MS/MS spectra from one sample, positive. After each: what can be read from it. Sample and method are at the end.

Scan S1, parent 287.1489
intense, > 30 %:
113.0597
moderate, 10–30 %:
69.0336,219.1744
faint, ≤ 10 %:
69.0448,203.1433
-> Tentatively C=C(C)C(=O)OCCOCCOCCOC(=O)C(=C)C (C14H22O6, [M+H]+). Likely class: Carboxylic acids and derivatives. Confidence 0.69. Observed at 3.8 min.
Possible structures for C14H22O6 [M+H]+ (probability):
- C=C(C)C(=O)OCCOCCOCCOC(=O)C(=C)C: 0.69
- not listed: 0.31
Peak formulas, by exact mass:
- m/z 113.0597 C6H9O2+
- m/z 69.0336 C4H5O+

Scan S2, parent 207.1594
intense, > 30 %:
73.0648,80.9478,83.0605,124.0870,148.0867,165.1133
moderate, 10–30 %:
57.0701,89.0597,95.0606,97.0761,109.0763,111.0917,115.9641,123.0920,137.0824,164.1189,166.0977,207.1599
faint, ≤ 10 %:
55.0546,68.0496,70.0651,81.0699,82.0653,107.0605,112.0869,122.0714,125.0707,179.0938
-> C11H19N4+; most likely C11H18N4 as [M+H]+. No structure assigned. Confidence 0.79. Observed at 4.6 min.
Peak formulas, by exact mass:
- m/z 207.1599 C11H19N4+ (precursor)
- m/z 165.1133 C8H13N4+ (loss of C3H6)
- m/z 164.1189 C9H14N3+ (loss of C2H5N)
- m/z 148.0867 C8H10N3+ (loss of C3H9N)
- m/z 137.0824 C6H9N4+ (loss of C5H10)
- m/z 124.0870 C6H10N3+ (loss of C5H9N)
- m/z 123.0920 C7H11N2+ (loss of C4H8N2)
- m/z 122.0714 C6H8N3+ (loss of C5H11N)
- m/z 112.0869 C5H10N3+ (loss of C6H9N)
- m/z 111.0917 C6H11N2+ (loss of C5H8N2)
- m/z 109.0763 C6H9N2+ (loss of C5H10N2)
- m/z 107.0605 C6H7N2+
- m/z 97.0761 C5H9N2+
- m/z 95.0606 C5H7N2+
- m/z 83.0605 C4H7N2+
- m/z 82.0653 C5H8N+
- m/z 81.0699 C6H9+
- m/z 70.0651 C4H8N+
- m/z 68.0496 C4H6N+
- m/z 57.0701 C4H9+
- m/z 55.0546 C4H7+

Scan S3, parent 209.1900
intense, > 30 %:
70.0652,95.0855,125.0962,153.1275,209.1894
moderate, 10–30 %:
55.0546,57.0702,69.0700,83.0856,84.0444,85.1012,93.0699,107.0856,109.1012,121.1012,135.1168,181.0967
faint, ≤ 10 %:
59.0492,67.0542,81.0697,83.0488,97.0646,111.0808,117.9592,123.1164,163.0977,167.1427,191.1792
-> Precursor loses H2O to 191.1792, C3H6 to 167.1427, C4H8 to 153.1275. Small ions: 167.1427 C11H19O+, 153.1275 C10H17O+, 135.1168 C10H15+, 125.0962 C8H13O+, 121.1012 C9H13+, 111.0808 C7H11O+, 109.1012 C8H13+, 107.0856 C8H11+, 97.0646 C6H9O+, 95.0855 C7H11+, 93.0699 C7H9+, 85.1012 C6H13+, 83.0856 C6H11+, 83.0488 C5H7O+, 81.0697 C6H9+, 69.0700 C5H9+, 67.0542 C5H7+, 59.0492 C3H7O+, 57.0702 C4H9+, 55.0546 C4H7+. Observed at 3.6 min.

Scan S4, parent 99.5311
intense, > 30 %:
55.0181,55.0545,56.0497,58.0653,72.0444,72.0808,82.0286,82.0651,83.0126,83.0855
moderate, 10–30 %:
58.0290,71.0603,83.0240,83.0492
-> No confident match or formula. Observed at 5.9 min.

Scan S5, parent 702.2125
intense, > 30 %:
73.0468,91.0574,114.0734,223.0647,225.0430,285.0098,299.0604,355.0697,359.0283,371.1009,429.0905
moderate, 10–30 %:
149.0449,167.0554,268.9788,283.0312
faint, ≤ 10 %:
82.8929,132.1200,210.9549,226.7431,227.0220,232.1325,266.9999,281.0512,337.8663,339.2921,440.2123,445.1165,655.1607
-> Likely siloxane background ion. Confidence 0.95. Observed at 3.9 min.

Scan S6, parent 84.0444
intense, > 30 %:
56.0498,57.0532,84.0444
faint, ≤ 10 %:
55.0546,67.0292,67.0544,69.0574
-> The ion is C4H6NO+. Possibly formed in the source. Observed at 4.1 min.

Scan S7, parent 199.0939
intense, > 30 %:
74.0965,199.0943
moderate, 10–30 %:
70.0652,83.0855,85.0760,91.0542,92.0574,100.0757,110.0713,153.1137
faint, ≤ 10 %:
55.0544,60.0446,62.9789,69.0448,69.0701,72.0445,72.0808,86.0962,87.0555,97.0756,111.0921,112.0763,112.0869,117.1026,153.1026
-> Small ions: 110.0713 C5H8N3+, 83.0855 C6H11+, 70.0652 C4H8N+, 55.0544 C4H7+. Observed at 4.1 min.

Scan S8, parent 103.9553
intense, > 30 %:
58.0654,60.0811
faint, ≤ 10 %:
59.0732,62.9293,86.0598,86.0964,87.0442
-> No annotation. Observed at 3.8 min.

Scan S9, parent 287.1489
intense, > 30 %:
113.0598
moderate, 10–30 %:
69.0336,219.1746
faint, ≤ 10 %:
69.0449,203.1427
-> Tentatively C=C(C)C(=O)OCCOCCOCCOC(=O)C(=C)C (C14H22O6, [M+H]+). Likely class: Carboxylic acids and derivatives. Confidence 0.69. Observed at 4.9 min.
Possible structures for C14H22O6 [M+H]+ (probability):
- C=C(C)C(=O)OCCOCCOCCOC(=O)C(=C)C: 0.69
- not listed: 0.31
Peak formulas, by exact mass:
- m/z 113.0598 C6H9O2+
- m/z 69.0336 C4H5O+

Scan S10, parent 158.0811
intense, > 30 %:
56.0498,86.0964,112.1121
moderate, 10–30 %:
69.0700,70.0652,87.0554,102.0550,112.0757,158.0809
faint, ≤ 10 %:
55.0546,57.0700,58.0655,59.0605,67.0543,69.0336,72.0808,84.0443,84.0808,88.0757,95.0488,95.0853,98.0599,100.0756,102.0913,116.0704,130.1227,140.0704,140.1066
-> C7H12NO3+; most likely C7H11NO3 as [M+H]+. No structure assigned. Confidence 0.73. Observed at 3.7 min.
Peak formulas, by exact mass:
- m/z 158.0809 C7H12NO3+ (precursor)
- m/z 140.0704 C7H10NO2+ (loss of H2O)
- m/z 112.0757 C6H10NO+ (loss of CH2O2)
- m/z 102.0913 C5H12NO+ (loss of C2O2)
- m/z 102.0550 C4H8NO2+ (loss of C3H4O)
- m/z 100.0756 C5H10NO+ (loss of C2H2O2)
- m/z 98.0599 C5H8NO+ (loss of C2H4O2)
- m/z 86.0964 C5H12N+ (loss of C2O3)
- m/z 84.0808 C5H10N+ (loss of C2H2O3)
- m/z 70.0652 C4H8N+ (loss of C3H4O3)
- m/z 69.0700 C5H9+ (loss of C2H3NO3)
- m/z 58.0655 C3H8N+
- m/z 57.0700 C4H9+
- m/z 56.0498 C3H6N+

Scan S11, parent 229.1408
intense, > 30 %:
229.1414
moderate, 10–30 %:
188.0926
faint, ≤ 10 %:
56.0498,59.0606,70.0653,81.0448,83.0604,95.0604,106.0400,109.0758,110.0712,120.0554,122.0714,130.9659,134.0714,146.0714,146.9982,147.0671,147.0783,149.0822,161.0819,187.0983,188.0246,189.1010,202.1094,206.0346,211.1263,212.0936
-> Small ions: 149.0822 C7H9N4+, 134.0714 C7H8N3+, 122.0714 C6H8N3+, 120.0554 C6H6N3+, 110.0712 C5H8N3+, 109.0758 C6H9N2+, 106.0400 C5H4N3+, 95.0604 C5H7N2+, 83.0604 C4H7N2+, 81.0448 C4H5N2+, 70.0653 C4H8N+, 59.0606 C2H7N2+, 56.0498 C3H6N+. Observed at 4.7 min.

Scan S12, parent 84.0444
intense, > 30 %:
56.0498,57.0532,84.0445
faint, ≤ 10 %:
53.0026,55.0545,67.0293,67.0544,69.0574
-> The ion is C4H6NO+. Possibly formed in the source. Observed at 5.1 min.

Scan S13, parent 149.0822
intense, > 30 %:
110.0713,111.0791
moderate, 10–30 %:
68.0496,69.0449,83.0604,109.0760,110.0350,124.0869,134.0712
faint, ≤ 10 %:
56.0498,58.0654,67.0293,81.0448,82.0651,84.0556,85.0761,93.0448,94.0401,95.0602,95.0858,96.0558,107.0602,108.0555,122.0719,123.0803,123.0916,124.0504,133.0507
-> Tentative composition C7H9N4+. Observed at 3.8 min.

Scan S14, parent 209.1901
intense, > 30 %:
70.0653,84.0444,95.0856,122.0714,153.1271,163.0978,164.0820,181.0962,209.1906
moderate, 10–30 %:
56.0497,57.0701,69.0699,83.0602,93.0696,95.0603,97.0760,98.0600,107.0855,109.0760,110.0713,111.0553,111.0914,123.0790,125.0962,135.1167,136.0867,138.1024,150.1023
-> Precursor loses C4H8 to 153.1271. Small ions: 153.1271 C10H17O+, 138.1024 C7H12N3+, 135.1167 C10H15+, 125.0962 C8H13O+, 107.0855 C8H11+, 95.0856 C7H11+, 93.0696 C7H9+, 69.0699 C5H9+, 57.0701 C4H9+. Observed at 5.5 min.

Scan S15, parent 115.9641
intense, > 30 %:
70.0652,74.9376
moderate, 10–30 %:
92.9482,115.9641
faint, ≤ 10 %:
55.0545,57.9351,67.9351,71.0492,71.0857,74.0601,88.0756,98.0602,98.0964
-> Unknown. Observed at 5.8 min.

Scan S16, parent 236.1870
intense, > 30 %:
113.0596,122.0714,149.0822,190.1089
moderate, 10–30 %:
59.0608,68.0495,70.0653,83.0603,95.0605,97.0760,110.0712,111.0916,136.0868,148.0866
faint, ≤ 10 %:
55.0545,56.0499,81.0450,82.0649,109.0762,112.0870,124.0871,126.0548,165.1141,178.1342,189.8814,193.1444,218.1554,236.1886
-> Tentative composition C12H22N5+. This ion alone may not settle the call. Confidence 0.73. Observed at 5.3 min.
Peak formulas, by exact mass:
- m/z 236.1886 C12H22N5+ (precursor)
- m/z 193.1444 C10H17N4+ (loss of C2H5N)
- m/z 178.1342 C10H16N3+ (loss of C2H6N2)
- m/z 165.1141 C8H13N4+ (loss of C4H9N)
- m/z 149.0822 C7H9N4+ (loss of C5H13N)
- m/z 148.0866 C8H10N3+ (loss of C4H12N2)
- m/z 136.0868 C7H10N3+
- m/z 124.0871 C6H10N3+
- m/z 122.0714 C6H8N3+
- m/z 112.0870 C5H10N3+
- m/z 111.0916 C6H11N2+
- m/z 110.0712 C5H8N3+
- m/z 109.0762 C6H9N2+
- m/z 97.0760 C5H9N2+
- m/z 95.0605 C5H7N2+
- m/z 83.0603 C4H7N2+
- m/z 82.0649 C5H8N+
- m/z 81.0450 C4H5N2+
- m/z 70.0653 C4H8N+
- m/z 68.0495 C4H6N+
- m/z 59.0608 C2H7N2+
- m/z 56.0499 C3H6N+
- m/z 55.0545 C4H7+

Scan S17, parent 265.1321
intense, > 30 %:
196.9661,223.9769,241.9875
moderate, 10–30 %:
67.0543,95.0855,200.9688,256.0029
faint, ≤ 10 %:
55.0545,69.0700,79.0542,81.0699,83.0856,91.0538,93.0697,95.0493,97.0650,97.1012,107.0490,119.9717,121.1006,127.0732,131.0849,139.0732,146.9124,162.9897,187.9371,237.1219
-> Small ions: 95.0855 C7H11+, 93.0697 C7H9+, 81.0699 C6H9+, 79.0542 C6H7+, 69.0700 C5H9+, 67.0543 C5H7+. Observed at 5.8 min.

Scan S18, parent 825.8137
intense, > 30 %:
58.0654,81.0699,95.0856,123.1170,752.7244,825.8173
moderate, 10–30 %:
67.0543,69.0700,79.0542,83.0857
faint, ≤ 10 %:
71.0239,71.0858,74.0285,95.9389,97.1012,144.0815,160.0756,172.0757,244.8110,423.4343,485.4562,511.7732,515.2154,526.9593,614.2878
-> Small ions: 123.1170 C9H15+, 97.1012 C7H13+, 95.0856 C7H11+, 83.0857 C6H11+, 81.0699 C6H9+, 79.0542 C6H7+, 71.0858 C5H11+, 71.0239 C2H3N2O+, 69.0700 C5H9+, 67.0543 C5H7+, 58.0654 C3H8N+. Observed at 5.0 min.

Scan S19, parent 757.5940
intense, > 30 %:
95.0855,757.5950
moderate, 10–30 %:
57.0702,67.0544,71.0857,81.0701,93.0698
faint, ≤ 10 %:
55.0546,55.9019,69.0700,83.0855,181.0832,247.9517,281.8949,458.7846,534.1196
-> Small ions: 95.0855 C7H11+, 93.0698 C7H9+, 83.0855 C6H11+, 81.0701 C6H9+, 71.0857 C5H11+, 69.0700 C5H9+, 67.0544 C5H7+, 57.0702 C4H9+, 55.0546 C4H7+. Candidate ion formulas, none certain: C42H81N2O9+, score 0.39; C45H82NaO7+, score 0.14. Observed at 4.8 min.

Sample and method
Instrument: Q Exactive
Method: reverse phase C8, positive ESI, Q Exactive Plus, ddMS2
Run type: blank
Title: Mice GIMap Large-Intestine Positive
